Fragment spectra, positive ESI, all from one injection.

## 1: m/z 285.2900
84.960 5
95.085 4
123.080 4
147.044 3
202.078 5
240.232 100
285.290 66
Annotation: [M+H]+ of C17H36N2O; probably N-[3-(Dimethylamino)propyl]dodecanamide, CCCCCCCCCCCC(=O)NCCCN(C)C or a near isomer. (p = 0.73). Eluted at 8.0 min.
Ranked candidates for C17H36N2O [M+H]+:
  N-[3-(Dimethylamino)propyl]dodecanamide, CCCCCCCCCCCC(=O)NCCCN(C)C: 73%
  not listed: 27%
Assigned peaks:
  95.085 = C7H11+ (C10H26N2O lost)
  240.232 = C15H30NO+ (C2H7N lost)
  285.290 = C17H37N2O+ (precursor)

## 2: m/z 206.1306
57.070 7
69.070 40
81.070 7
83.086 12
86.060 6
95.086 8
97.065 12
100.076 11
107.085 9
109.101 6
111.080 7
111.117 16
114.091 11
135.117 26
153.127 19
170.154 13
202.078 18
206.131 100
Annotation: Neutral losses: HCl to 170.154. Fragments with one fitting formula: 170.154 C10H20NO+, 153.127 C10H17O+, 135.117 C10H15+, 114.091 C6H12NO+, 111.117 C8H15+, 111.080 C7H11O+, 109.101 C8H13+, 107.085 C8H11+, 100.076 C5H10NO+, 97.065 C6H9O+, 95.086 C7H11+, 86.060 C4H8NO+, 83.086 C6H11+, 81.070 C6H9+, 69.070 C5H9+, 57.070 C4H9+. Formula: undetermined. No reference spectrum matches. Eluted at 8.0 min.

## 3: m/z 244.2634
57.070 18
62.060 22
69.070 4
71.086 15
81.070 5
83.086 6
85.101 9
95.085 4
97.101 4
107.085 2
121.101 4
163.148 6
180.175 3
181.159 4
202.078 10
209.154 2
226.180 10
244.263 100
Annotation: Best ion formula, uncertain: C15H34NO+. (p = 0.84). Eluted at 8.1 min.
Assigned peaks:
  57.070 = C4H9+ (C11H25NO lost)
  62.060 = C2H8NO+ (C13H26 lost)
  69.070 = C5H9+ (C10H25NO lost)
  71.086 = C5H11+ (C10H23NO lost)
  81.070 = C6H9+ (C9H25NO lost)
  83.086 = C6H11+ (C9H23NO lost)
  85.101 = C6H13+ (C9H21NO lost)
  95.085 = C7H11+ (C8H23NO lost)
  97.101 = C7H13+ (C8H21NO lost)
  244.263 = C15H34NO+ (precursor)

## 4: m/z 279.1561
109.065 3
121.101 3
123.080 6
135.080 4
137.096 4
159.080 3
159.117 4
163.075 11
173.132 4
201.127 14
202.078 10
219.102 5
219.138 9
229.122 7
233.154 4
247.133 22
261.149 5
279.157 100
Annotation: Best ion formula, uncertain: C14H24NaO4+. Another ion of the same compound would help confirm this. (p = 0.64). Eluted at 8.1 min.
Assigned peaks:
  109.065 = C7H9O+ (C7H15NaO3 lost)
  135.080 = C9H11O+ (C5H13NaO3 lost)
  159.080 = C11H11O+ (C3H13NaO3 lost)
  159.117 = C12H15+ (C2H9NaO4 lost)
  173.132 = C13H17+ (CH7NaO4 lost)
  201.127 = C14H17O+ (H7NaO3 lost)
  219.138 = C14H19O2+ (H5NaO2 lost)
  279.157 = C14H24NaO4+ (precursor)

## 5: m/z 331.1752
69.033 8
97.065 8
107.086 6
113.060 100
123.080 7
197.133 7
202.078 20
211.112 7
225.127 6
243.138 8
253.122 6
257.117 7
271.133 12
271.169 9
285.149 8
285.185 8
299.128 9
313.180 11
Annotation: Best ion formula, uncertain: C16H27O7+. Another ion of the same compound would help confirm this. (p = 0.74). Eluted at 8.1 min.
Assigned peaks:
  69.033 = C4H5O+
  97.065 = C6H9O+
  107.086 = C8H11+
  113.060 = C6H9O2+
  197.133 = C15H17+ (CH10O7 lost)
  211.112 = C15H15O+ (CH12O6 lost)

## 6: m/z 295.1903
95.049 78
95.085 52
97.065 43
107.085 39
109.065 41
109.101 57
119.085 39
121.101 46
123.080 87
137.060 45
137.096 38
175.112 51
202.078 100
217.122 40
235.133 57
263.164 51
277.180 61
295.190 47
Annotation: Ion C17H27O4+, likely [M+H]+ of C17H26O4; structure open. (p = 0.70). Eluted at 8.2 min.
Assigned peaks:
  95.049 = C6H7O+
  95.085 = C7H11+
  97.065 = C6H9O+ (C11H18O3 lost)
  107.085 = C8H11+ (C9H16O4 lost)
  109.065 = C7H9O+ (C10H18O3 lost)
  109.101 = C8H13+ (C9H14O4 lost)
  119.085 = C9H11+ (C8H16O4 lost)
  137.060 = C8H9O2+ (C9H18O2 lost)
  175.112 = C12H15O+ (C5H12O3 lost)
  217.122 = C14H17O2+ (C3H10O2 lost)
  235.133 = C14H19O3+ (C3H8O lost)
  263.164 = C16H23O3+ (CH4O lost)
  277.180 = C17H25O3+ (H2O lost)
  295.190 = C17H27O4+ (precursor)

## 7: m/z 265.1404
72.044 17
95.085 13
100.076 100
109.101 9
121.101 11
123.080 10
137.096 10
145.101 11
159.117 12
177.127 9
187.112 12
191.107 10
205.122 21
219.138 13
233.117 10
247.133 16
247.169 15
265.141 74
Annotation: Best ion formula, uncertain: C13H22NaO4+. Another ion of the same compound would help confirm this. Eluted at 8.3 min.

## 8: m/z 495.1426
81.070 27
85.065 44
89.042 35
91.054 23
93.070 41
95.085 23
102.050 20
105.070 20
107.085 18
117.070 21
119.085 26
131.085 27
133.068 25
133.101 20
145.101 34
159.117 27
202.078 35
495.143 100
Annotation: Fragments with one fitting formula: 159.117 C12H15+, 145.101 C11H13+, 133.101 C10H13+, 131.085 C10H11+, 119.085 C9H11+, 117.070 C9H9+, 107.085 C8H11+, 105.070 C8H9+, 95.085 C7H11+, 93.070 C7H9+, 91.054 C7H7+, 85.065 C5H9O+, 81.070 C6H9+. Possible markers: 91.054 (benzyl or tropylium). Tentative formulas, best first: C22H27N2O9S+ 0.15. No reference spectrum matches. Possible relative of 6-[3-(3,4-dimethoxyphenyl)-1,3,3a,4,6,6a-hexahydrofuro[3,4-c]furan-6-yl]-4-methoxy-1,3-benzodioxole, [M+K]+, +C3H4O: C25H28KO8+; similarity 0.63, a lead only. Eluted at 8.3 min.

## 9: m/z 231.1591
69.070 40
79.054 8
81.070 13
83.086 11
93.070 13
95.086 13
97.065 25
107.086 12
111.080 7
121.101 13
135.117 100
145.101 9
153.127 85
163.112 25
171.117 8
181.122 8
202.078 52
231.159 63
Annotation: Tentatively 11-methoxy-11-oxoundecanoic acid, COC(=O)CCCCCCCCCC(=O)O or a related isomer (C12H22O4, [M+H]+). (p = 0.51). Eluted at 8.3 min.
Ranked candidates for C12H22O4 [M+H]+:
  11-methoxy-11-oxoundecanoic acid, COC(=O)CCCCCCCCCC(=O)O: 11%
  Dodecanedioic acid, O=C(O)CCCCCCCCCCC(=O)O: 11%
  not listed: 78%
Assigned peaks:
  69.070 = C5H9+ (C7H14O4 lost)
  79.054 = C6H7+ (C6H16O4 lost)
  81.070 = C6H9+ (C6H14O4 lost)
  83.086 = C6H11+ (C6H12O4 lost)
  93.070 = C7H9+ (C5H14O4 lost)
  95.086 = C7H11+ (C5H12O4 lost)
  97.065 = C6H9O+ (C6H14O3 lost)
  107.086 = C8H11+ (C4H12O4 lost)
  111.080 = C7H11O+ (C5H12O3 lost)
  135.117 = C10H15+ (C2H8O4 lost)
  145.101 = C11H13+ (CH10O4 lost)
  153.127 = C10H17O+ (C2H6O3 lost)
  163.112 = C11H15O+ (CH8O3 lost)
  181.122 = C11H17O2+ (CH6O2 lost)
  231.159 = C12H23O4+ (precursor)

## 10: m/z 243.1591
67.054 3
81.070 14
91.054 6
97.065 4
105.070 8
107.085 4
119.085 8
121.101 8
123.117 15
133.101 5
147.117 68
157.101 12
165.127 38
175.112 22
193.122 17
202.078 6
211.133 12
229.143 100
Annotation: Tentatively the lipid FA 12:2;O2 methyl ester (C13H22O4, [M+H]+). (p = 0.55). Eluted at 8.4 min.
Assigned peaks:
  81.070 = C6H9+ (C7H14O4 lost)
  91.054 = C7H7+ (C6H16O4 lost)
  97.065 = C6H9O+ (C7H14O3 lost)
  105.070 = C8H9+ (C5H14O4 lost)
  107.085 = C8H11+ (C5H12O4 lost)
  119.085 = C9H11+ (C4H12O4 lost)
  123.117 = C9H15+ (C4H8O4 lost)
  133.101 = C10H13+ (C3H10O4 lost)
  147.117 = C11H15+ (C2H8O4 lost)
  157.101 = C12H13+ (CH10O4 lost)
  165.127 = C11H17O+ (C2H6O3 lost)
  175.112 = C12H15O+ (CH8O3 lost)
  193.122 = C12H17O2+ (CH6O2 lost)
  211.133 = C12H19O3+ (CH4O lost)
  229.143 = C12H21O4+ (CH2 lost)

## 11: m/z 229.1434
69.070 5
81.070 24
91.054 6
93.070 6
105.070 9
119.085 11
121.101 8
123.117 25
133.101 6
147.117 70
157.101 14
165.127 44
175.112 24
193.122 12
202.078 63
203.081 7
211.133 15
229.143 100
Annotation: Probably FA 12:2;O2, C12H20O4, as [M+H]+. (p = 0.74). Eluted at 8.4 min.
Assigned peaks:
  69.070 = C5H9+ (C7H12O4 lost)
  81.070 = C6H9+ (C6H12O4 lost)
  91.054 = C7H7+ (C5H14O4 lost)
  93.070 = C7H9+ (C5H12O4 lost)
  105.070 = C8H9+ (C4H12O4 lost)
  119.085 = C9H11+ (C3H10O4 lost)
  123.117 = C9H15+ (C3H6O4 lost)
  133.101 = C10H13+ (C2H8O4 lost)
  147.117 = C11H15+ (CH6O4 lost)
  157.101 = C12H13+ (H8O4 lost)
  165.127 = C11H17O+ (CH2O2 + H2O lost)
  175.112 = C12H15O+ (3 H2O lost)
  193.122 = C12H17O2+ (2 H2O lost)
  211.133 = C12H19O3+ (H2O lost)
  229.143 = C12H21O4+ (precursor)

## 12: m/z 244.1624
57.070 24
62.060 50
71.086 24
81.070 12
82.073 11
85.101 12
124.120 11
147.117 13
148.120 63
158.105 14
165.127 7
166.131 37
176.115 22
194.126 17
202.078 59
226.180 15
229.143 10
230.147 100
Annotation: Best ion formula, uncertain: C13H23O4+. The selected precursor is its M+1 isotope peak. Eluted at 8.4 min.

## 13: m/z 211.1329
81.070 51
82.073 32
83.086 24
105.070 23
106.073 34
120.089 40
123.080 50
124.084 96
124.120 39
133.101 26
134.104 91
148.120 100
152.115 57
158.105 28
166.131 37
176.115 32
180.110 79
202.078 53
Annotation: Ion C12H19O3+, likely [M+H]+ of C12H18O3; structure open. Much of the strong signal is not assigned to this ion. Eluted at 8.4 min.

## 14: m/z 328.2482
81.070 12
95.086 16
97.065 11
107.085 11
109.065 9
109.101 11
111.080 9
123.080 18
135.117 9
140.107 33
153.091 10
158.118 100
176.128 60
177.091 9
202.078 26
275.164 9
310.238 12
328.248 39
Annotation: [M+H]+ of C18H33NO4; probably CC(C)CC1NC(=O)CCCCCCCC(C)OC(=O)CC1O or a near isomer. (p = 0.74). Eluted at 8.4 min.
Assigned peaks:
  81.070 = C6H9+
  95.086 = C7H11+
  97.065 = C6H9O+
  107.085 = C8H11+
  109.065 = C7H9O+
  109.101 = C8H13+
  111.080 = C7H11O+
  135.117 = C10H15+ (C8H19NO4 lost)
  140.107 = C8H14NO+ (C10H20O3 lost)
  153.091 = C9H13O2+ (C9H21NO2 lost)
  158.118 = C8H16NO2+ (C10H18O2 lost)
  176.128 = C8H18NO3+ (C10H16O lost)
  177.091 = C11H13O2+ (C7H21NO2 lost)
  310.238 = C18H32NO3+ (H2O lost)
  328.248 = C18H34NO4+ (precursor)

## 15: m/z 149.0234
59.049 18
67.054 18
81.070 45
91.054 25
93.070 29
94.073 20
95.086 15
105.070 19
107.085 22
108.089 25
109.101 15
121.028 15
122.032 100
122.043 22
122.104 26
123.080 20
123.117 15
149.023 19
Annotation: Best ion formula, uncertain: C8H5O3+. May be an in-source fragment. Much of the strong signal is not assigned to this ion. Eluted at 8.4 min.

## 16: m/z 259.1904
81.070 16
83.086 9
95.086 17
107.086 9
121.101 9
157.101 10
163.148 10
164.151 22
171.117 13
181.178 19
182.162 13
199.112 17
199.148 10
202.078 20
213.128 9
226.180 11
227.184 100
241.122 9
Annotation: Best ion formula, uncertain: C14H27O4+. Much of the strong signal is not assigned to this ion. Eluted at 8.5 min.

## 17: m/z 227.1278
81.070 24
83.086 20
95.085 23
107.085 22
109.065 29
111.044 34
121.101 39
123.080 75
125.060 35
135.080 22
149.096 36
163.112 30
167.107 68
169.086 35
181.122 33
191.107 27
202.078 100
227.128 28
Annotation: Ion C12H19O4+, likely [M+H]+ of C12H18O4; structure open. (p = 0.93). Eluted at 8.5 min.
Assigned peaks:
  81.070 = C6H9+ (C6H10O4 lost)
  83.086 = C6H11+ (C6H8O4 lost)
  95.085 = C7H11+ (C5H8O4 lost)
  107.085 = C8H11+ (C4H8O4 lost)
  109.065 = C7H9O+ (C5H10O3 lost)
  111.044 = C6H7O2+ (C6H12O2 lost)
  125.060 = C7H9O2+ (C5H10O2 lost)
  135.080 = C9H11O+ (C3H8O3 lost)
  149.096 = C10H13O+ (C2H6O3 lost)
  163.112 = C11H15O+ (CH2O2 + H2O lost)
  167.107 = C10H15O2+ (C2H4O2 lost)
  169.086 = C9H13O3+ (C3H6O lost)
  181.122 = C11H17O2+ (CH2O2 lost)
  191.107 = C12H15O2+ (2 H2O lost)
  227.128 = C12H19O4+ (precursor)

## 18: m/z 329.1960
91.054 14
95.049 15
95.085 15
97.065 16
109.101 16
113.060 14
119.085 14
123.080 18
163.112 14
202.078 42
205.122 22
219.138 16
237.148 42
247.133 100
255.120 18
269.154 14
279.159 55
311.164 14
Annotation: Ion C17H29O6+, likely [M+H]+ of C17H28O6; structure open. (p = 0.87). Eluted at 8.6 min.
Assigned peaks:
  91.054 = C7H7+
  95.049 = C6H7O+
  95.085 = C7H11+
  97.065 = C6H9O+
  109.101 = C8H13+
  113.060 = C6H9O2+
  119.085 = C9H11+
  163.112 = C11H15O+ (C6H14O5 lost)
  219.138 = C14H19O2+ (C3H10O4 lost)
  237.148 = C14H21O3+ (C3H8O3 lost)
  247.133 = C15H19O3+ (C2H10O3 lost)
  279.159 = C16H23O4+ (CH6O2 lost)

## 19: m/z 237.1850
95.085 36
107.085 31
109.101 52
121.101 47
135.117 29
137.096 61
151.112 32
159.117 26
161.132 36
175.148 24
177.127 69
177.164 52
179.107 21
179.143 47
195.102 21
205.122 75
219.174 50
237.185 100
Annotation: The ion is C15H25O2+. (p = 1.00). Eluted at 8.6 min.
Assigned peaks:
  95.085 = C7H11+ (C8H14O2 lost)
  107.085 = C8H11+ (C7H14O2 lost)
  109.101 = C8H13+ (C7H12O2 lost)
  135.117 = C10H15+ (C5H10O2 lost)
  151.112 = C10H15O+ (C5H10O lost)
  159.117 = C12H15+ (C3H10O2 lost)
  161.132 = C12H17+ (C3H8O2 lost)
  175.148 = C13H19+ (C2H6O2 lost)
  177.127 = C12H17O+ (C3H8O lost)
  177.164 = C13H21+ (C2H4O2 lost)
  179.107 = C11H15O2+ (C4H10 lost)
  179.143 = C12H19O+ (C3H6O lost)
  219.174 = C15H23O+ (H2O lost)
  237.185 = C15H25O2+ (precursor)

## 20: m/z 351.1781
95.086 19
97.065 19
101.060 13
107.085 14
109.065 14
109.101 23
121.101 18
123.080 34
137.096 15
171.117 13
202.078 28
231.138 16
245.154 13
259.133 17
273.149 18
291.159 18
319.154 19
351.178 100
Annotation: Ion C17H28NaO6+, likely [M+Na]+ of C17H28O6; structure open. Another ion of the same compound would help confirm this. (p = 0.81). Eluted at 8.6 min.
Assigned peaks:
  95.086 = C7H11+
  97.065 = C6H9O+
  101.060 = C5H9O2+
  107.085 = C8H11+
  109.065 = C7H9O+
  109.101 = C8H13+
  171.117 = C13H15+ (C4H13NaO6 lost)
  231.138 = C15H19O2+ (C2H9NaO4 lost)
  245.154 = C16H21O2+ (CH7NaO4 lost)
  259.133 = C16H19O3+ (CH9NaO3 lost)
  273.149 = C17H21O3+ (H7NaO3 lost)
  291.159 = C17H23O4+ (H5NaO2 lost)
  351.178 = C17H28NaO6+ (precursor)

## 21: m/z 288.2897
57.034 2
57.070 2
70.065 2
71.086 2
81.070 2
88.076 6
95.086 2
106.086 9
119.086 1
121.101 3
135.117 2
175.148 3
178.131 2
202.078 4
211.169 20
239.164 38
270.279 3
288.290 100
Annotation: The ion is C17H38NO2+. Eluted at 8.6 min.

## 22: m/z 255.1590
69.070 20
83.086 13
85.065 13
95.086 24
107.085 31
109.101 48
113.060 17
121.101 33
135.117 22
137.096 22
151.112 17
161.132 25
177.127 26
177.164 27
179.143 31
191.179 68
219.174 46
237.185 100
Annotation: Ion C14H23O4+, likely [M+H]+ of C14H22O4; structure open. (p = 0.73). Eluted at 8.6 min.
Assigned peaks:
  69.070 = C5H9+ (C9H14O4 lost)
  83.086 = C6H11+ (C8H12O4 lost)
  85.065 = C5H9O+ (C9H14O3 lost)
  95.086 = C7H11+ (C7H12O4 lost)
  107.085 = C8H11+ (C6H12O4 lost)
  109.101 = C8H13+ (C6H10O4 lost)
  113.060 = C6H9O2+ (C8H14O2 lost)
  135.117 = C10H15+ (C4H8O4 lost)
  151.112 = C10H15O+ (C4H8O3 lost)
  161.132 = C12H17+ (C2H6O4 lost)
  177.127 = C12H17O+ (C2H6O3 lost)
  177.164 = C13H21+ (CH2O4 lost)
  179.143 = C12H19O+ (C2H4O3 lost)

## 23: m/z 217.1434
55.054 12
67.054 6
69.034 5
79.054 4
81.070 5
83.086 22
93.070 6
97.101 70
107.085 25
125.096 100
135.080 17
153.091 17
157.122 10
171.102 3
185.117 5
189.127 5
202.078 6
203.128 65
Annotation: Likely Dimethyl azelate, COC(=O)CCCCCCCC(=O)OC (C11H20O4, [M+H]+). Likely class: Fatty Acyls. (p = 0.71). Eluted at 8.7 min.
Ranked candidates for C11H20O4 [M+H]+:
  Dimethyl azelate, COC(=O)CCCCCCCC(=O)OC: 71%
  10-Methoxy-10-oxodecanoic acid, COC(=O)CCCCCCCCC(=O)O: 4%
  not listed: 25%
Assigned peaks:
  55.054 = C4H7+ (C7H14O4 lost)
  67.054 = C5H7+ (C6H14O4 lost)
  69.034 = C4H5O+ (C7H16O3 lost)
  79.054 = C6H7+ (C5H14O4 lost)
  81.070 = C6H9+ (C5H12O4 lost)
  83.086 = C6H11+ (C5H10O4 lost)
  93.070 = C7H9+ (C4H12O4 lost)
  97.101 = C7H13+ (C4H8O4 lost)
  107.085 = C8H11+ (C3H10O4 lost)
  125.096 = C8H13O+ (C3H8O3 lost)
  135.080 = C9H11O+ (C2H10O3 lost)
  153.091 = C9H13O2+ (C2H8O2 lost)
  157.122 = C9H17O2+ (*CCCCCCCC(=O)OC)
  185.117 = C10H17O3+ (CH4O lost)
  203.128 = C10H19O4+ (CH2 lost)

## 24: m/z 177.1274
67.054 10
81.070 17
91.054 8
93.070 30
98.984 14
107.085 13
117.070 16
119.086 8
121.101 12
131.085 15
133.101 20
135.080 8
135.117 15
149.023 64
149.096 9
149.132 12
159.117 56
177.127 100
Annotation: The ion is C12H17O+. (p = 1.00). Eluted at 8.7 min.
Assigned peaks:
  67.054 = C5H7+ (C7H10O lost)
  81.070 = C6H9+ (C6H8O lost)
  91.054 = C7H7+ (C5H10O lost)
  93.070 = C7H9+ (C5H8O lost)
  107.085 = C8H11+ (C4H6O lost)
  117.070 = C9H9+ (C3H8O lost)
  119.086 = C9H11+ (C3H6O lost)
  131.085 = C10H11+ (C2H6O lost)
  133.101 = C10H13+ (C2H4O lost)
  135.080 = C9H11O+ (C3H6 lost)
  135.117 = C10H15+ (C2H2O lost)
  149.096 = C10H13O+ (C2H4 lost)
  149.132 = C11H17+ (CO lost)
  159.117 = C12H15+ (H2O lost)
  177.127 = C12H17O+ (precursor)

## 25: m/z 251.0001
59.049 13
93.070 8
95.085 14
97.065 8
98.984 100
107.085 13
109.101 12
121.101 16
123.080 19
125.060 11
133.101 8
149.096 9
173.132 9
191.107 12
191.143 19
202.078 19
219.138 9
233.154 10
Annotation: Formula: undetermined. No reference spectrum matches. Eluted at 8.7 min.

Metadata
Mass spectrometer: Orbitrap Exploris 120
Preparation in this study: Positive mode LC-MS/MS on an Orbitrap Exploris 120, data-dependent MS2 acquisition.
Material: marine dissolved organic matter
Method: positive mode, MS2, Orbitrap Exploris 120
Project: DOM Interlab LCMS Study - Lab 19
Keywords: Marine DOM, Algal Extract, Interlab LCMS Study
Accession: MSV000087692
